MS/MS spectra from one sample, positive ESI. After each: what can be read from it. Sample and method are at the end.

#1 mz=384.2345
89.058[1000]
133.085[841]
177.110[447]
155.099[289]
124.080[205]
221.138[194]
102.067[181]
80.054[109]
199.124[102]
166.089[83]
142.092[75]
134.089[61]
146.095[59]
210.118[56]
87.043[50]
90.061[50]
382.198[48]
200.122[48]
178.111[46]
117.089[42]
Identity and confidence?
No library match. No confident formula. Small ions: 146.095 C10H12N+, 89.058 C4H9O2+, 87.043 C4H7O2+. Possible markers: 89.058 (polyethylene glycol unit). Retention 3.2 min.

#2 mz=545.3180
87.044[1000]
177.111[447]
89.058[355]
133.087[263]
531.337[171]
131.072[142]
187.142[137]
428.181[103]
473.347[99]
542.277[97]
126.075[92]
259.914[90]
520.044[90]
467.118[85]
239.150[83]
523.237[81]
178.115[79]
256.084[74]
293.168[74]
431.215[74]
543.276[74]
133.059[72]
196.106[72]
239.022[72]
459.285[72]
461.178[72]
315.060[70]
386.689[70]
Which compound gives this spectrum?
Tentative composition C24H49O13+. Retention 3.2 min.
Fragment ions: 87.044 C4H7O2+; 89.058 C4H9O2+; 177.111 C8H17O4+

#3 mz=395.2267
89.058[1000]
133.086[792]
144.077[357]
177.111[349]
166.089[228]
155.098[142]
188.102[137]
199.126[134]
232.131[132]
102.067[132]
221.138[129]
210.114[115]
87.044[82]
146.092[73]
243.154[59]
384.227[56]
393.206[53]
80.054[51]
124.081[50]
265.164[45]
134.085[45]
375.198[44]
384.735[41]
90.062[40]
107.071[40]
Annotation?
Probably not a sample metabolite as such: magnesium adduct ion, MgC18H33N3O5+. Retention 3.2 min.

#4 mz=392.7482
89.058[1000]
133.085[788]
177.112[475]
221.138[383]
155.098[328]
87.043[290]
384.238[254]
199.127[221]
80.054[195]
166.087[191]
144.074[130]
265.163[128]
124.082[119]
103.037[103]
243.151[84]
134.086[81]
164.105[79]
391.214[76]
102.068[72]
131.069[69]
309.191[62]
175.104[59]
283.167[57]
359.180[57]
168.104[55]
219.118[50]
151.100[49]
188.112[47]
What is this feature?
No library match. No confident formula. Small ions: 89.058 C4H9O2+, 87.043 C4H7O2+. Possible markers: 89.058 (polyethylene glycol unit). Retention 3.3 min.

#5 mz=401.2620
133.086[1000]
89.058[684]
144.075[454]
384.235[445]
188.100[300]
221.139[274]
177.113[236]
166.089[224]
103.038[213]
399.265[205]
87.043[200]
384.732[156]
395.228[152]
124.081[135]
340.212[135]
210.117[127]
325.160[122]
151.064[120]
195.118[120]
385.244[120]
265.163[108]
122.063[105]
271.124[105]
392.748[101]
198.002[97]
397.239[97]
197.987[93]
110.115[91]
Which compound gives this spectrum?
Tentative composition C20H37N2O6+. A better scan would help confirm this. Retention 3.3 min.

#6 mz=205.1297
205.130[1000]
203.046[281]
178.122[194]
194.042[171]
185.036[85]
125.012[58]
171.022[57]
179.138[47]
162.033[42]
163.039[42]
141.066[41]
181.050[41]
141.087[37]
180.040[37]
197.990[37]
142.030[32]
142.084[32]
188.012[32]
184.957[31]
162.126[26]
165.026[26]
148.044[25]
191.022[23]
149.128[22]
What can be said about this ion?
Tentative composition C10H18N2NaO+. A better scan would help confirm this. Retention 3.3 min.

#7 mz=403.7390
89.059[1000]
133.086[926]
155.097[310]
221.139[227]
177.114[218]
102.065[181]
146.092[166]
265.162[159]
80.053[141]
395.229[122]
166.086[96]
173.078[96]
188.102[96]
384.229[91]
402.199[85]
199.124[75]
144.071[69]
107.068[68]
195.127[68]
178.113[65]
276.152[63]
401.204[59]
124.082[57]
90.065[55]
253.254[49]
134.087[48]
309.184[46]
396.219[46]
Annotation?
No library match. No confident formula. Small ions: 133.086 C6H13O3+, 89.059 C4H9O2+. Possible markers: 133.086 (polyethylene glycol unit), 89.059 (polyethylene glycol unit). Retention 3.3 min.

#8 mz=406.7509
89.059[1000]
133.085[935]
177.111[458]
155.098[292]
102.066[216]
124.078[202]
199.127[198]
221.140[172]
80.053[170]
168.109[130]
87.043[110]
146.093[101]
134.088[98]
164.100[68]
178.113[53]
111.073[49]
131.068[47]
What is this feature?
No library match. No confident formula. Small ions: 89.059 C4H9O2+, 87.043 C4H7O2+. Possible markers: 89.059 (polyethylene glycol unit). Retention 3.3 min.

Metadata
Organism or sample type: Homo sapiens
Acquired on: maXis impact HD
Run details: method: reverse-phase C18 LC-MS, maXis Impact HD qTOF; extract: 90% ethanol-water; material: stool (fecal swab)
Data set: American Gut Phase 1 - Metabolomics
